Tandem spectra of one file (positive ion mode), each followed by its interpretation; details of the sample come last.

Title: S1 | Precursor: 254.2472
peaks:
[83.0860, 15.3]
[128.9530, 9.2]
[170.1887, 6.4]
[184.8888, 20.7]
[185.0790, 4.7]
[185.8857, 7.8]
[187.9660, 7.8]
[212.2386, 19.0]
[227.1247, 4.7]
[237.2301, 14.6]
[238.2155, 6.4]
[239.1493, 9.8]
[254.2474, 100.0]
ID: The ion is C16H32NO+. A better scan would help confirm this. Observed at 866 s.

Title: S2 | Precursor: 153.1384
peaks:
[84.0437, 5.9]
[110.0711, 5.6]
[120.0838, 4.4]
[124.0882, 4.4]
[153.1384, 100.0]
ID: The ion is C9H17N2+. A better scan would help confirm this. Observed at 867 s.

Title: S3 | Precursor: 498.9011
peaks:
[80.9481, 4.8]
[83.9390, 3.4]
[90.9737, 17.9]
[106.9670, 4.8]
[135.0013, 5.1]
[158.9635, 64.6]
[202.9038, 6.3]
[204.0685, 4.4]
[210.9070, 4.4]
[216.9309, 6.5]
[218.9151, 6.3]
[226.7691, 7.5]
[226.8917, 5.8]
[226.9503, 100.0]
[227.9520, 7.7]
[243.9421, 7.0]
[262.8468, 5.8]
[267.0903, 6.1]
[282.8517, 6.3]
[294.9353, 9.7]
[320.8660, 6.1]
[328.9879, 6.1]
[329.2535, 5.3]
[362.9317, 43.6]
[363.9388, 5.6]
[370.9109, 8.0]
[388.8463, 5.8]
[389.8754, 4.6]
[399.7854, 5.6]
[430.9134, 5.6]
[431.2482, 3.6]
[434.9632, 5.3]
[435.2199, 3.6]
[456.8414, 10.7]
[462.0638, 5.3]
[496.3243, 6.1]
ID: Reads as inorganic or metal-containing ion. Observed at 867 s.

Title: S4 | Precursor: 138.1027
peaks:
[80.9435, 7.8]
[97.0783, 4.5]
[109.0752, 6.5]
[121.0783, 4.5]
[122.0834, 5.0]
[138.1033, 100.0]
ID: The ion is C7H12N3+. Observed at 868 s.

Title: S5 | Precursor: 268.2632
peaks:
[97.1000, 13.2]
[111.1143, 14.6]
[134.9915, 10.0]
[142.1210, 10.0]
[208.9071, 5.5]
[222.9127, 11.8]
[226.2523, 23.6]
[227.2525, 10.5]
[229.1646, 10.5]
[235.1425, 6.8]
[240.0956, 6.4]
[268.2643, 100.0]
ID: Best ion formula, uncertain: C17H34NO+. Observed at 868 s.

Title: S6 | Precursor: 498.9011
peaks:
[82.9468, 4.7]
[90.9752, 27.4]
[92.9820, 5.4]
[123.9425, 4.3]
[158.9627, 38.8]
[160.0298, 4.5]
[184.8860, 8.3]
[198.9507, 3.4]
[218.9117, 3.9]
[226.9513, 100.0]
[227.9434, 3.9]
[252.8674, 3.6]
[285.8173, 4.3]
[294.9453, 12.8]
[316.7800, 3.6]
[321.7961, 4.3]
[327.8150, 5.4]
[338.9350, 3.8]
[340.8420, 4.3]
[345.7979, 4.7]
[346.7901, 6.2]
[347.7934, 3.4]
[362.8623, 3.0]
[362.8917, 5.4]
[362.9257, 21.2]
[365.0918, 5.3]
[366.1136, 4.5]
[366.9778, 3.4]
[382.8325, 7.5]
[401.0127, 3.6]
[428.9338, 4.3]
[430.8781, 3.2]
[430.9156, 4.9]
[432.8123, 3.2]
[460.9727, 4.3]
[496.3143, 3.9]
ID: Reads as inorganic or metal-containing ion. Observed at 868 s.

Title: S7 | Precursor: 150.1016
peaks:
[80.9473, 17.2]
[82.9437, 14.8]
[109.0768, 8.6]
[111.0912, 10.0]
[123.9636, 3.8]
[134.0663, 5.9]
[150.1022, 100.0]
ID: Best ion formula, uncertain: C8H12N3+. A better scan would help confirm this. Observed at 869 s.

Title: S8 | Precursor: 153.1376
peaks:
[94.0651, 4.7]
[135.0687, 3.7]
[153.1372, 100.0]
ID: Best ion formula, uncertain: C9H17N2+. A better scan would help confirm this. Observed at 869 s.
Fragment ions: 153.1372: C9H17N2+ (precursor) | 94.0651: C6H8N+ loss of C3H9N

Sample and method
Organism or sample type: Citrus sinensis
Mass spectrometer: maXis 4G
Preparation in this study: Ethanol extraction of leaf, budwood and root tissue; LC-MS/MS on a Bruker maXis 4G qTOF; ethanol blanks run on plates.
Extract: ethanol
Material: Budwood
Setting: orchard grove
Health: Sick
Genotype: rootstock Sour Orange
Strain: Parson Brown scion
Disease rating: 3
Title: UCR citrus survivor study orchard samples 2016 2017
